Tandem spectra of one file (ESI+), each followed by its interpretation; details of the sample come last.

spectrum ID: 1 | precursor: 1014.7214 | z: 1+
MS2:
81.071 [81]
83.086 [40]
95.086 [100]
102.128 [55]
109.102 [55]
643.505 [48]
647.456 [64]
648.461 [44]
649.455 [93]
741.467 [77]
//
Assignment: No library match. No formula scored well. Small ions: 109.102 C8H13+, 102.128 C6H16N+, 95.086 C7H11+, 83.086 C6H11+, 81.071 C6H9+. Elutes at 12.5 min.

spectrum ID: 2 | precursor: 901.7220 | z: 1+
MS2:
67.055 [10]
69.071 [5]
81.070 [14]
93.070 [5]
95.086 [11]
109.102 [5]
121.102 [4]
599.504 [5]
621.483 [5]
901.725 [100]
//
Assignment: Tentative composition C57H98NaO6+. Elutes at 12.6 min.

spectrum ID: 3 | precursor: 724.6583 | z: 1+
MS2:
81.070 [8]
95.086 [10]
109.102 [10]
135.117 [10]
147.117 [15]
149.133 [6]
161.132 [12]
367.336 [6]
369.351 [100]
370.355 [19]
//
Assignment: A weak lead: CE 21:2;O, C48H82O3, [M+NH4]+. Confidence 0.80. Elutes at 12.5 min.

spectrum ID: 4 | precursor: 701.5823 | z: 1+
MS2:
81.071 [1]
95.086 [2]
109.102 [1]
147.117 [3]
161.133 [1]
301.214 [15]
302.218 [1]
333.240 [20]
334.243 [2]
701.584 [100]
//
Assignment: Tentative composition C46H78NaO3+. Confidence 0.66. Elutes at 12.5 min.
Candidates for C46H78O3 [M+Na]+, with the chance of each: 0.09 CCCCCC=CCC=CCCCCCCCCOC(=O)OC1CCC2(C)C(=CCC3C2CCC2(C)C(C(C)CCCC(C)C)CCC32)C1 (in silico); 0.03 CCCCCC=CC=CC(CCCCCCCC(=O)OC)OC1CCC2(C)C(=CCC3C2CCC2(C)C(C(C)CCCC(C)C)CCC32)C1 (in silico); 0.88 something else

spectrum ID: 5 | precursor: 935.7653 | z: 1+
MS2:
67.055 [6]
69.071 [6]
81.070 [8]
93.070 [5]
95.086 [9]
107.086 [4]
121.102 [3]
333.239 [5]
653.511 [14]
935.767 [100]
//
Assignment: Tentative composition C58H104NaO7+. Confidence 0.74. Elutes at 12.5 min.

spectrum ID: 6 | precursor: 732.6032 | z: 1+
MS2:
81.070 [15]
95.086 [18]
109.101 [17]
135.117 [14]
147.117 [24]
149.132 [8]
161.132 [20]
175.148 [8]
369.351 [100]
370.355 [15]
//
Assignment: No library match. No formula scored well. Small ions: 161.132 C12H17+, 149.132 C11H17+, 147.117 C11H15+, 135.117 C10H15+, 109.101 C8H13+, 95.086 C7H11+, 81.070 C6H9+. Elutes at 12.6 min.

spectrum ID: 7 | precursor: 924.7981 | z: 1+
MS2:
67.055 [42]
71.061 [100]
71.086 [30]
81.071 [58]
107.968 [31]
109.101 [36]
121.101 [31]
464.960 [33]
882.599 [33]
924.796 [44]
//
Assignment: Composition C59H106NO6+; not identified further. Elutes at 12.5 min.

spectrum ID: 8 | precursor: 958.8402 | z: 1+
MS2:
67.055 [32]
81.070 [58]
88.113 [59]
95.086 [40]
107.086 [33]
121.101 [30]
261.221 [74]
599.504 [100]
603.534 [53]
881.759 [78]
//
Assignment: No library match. No formula scored well. Small ions: 121.101 C9H13+, 107.086 C8H11+, 95.086 C7H11+, 88.113 C5H14N+, 81.070 C6H9+, 67.055 C5H7+. Elutes at 12.6 min.

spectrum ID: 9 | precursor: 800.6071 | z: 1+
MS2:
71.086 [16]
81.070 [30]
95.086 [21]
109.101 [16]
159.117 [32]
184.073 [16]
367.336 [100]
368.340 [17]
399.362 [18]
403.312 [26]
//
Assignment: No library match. No formula scored well. Small ions: 159.117 C12H15+, 109.101 C8H13+, 95.086 C7H11+, 81.070 C6H9+, 71.086 C5H11+. Elutes at 12.5 min.

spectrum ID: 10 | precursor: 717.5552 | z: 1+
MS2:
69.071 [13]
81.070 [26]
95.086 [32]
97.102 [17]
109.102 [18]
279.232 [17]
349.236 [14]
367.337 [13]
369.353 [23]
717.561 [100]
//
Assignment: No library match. Formula candidates: C39H78N2O7P+ (score 0.09, explains 97%). Small ions: 109.102 C8H13+, 97.102 C7H13+, 95.086 C7H11+, 81.070 C6H9+, 69.071 C5H9+. Elutes at 12.6 min.

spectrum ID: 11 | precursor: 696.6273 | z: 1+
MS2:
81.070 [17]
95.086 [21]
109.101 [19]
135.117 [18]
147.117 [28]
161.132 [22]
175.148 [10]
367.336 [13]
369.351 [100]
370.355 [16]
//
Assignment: Main product ions: 369.351 C27H45+, 147.117 C11H15+. Ion C46H82NO3+, likely [M+NH4]+ of C46H78O3; structure open. Confidence 0.73. Elutes at 12.5 min.

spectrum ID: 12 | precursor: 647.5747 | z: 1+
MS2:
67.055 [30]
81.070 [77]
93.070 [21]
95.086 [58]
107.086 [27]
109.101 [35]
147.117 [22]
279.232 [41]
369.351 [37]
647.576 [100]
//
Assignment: A weak lead: CE 18:3, C45H74O2, [M+H]+. Confidence 0.58. Elutes at 12.5 min.

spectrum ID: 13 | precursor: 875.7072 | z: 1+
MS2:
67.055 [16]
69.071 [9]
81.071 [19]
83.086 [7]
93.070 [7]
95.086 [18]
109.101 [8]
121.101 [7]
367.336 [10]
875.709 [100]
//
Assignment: Ion C55H96NaO6+, likely [M+Na]+ of C55H96O6; structure open. Likely class: Glycerolipids. A better scan would help confirm this. Confidence 0.85. Elutes at 12.5 min.

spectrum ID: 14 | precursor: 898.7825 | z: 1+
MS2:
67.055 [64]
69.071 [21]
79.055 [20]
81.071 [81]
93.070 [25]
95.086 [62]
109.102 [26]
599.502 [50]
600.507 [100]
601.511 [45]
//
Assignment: Tentative composition C55H105NNaO6+. Another ion of the same compound would help confirm this. Confidence 0.65. Elutes at 12.5 min.

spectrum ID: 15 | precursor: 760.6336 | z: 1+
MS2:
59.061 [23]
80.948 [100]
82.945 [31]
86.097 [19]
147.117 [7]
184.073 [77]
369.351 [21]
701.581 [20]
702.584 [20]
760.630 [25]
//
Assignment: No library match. No formula scored well. Small ions: 147.117 C11H15+, 86.097 C5H12N+, 59.061 C2H7N2+. Elutes at 12.6 min.

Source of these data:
Source: Homo sapiens
Sample: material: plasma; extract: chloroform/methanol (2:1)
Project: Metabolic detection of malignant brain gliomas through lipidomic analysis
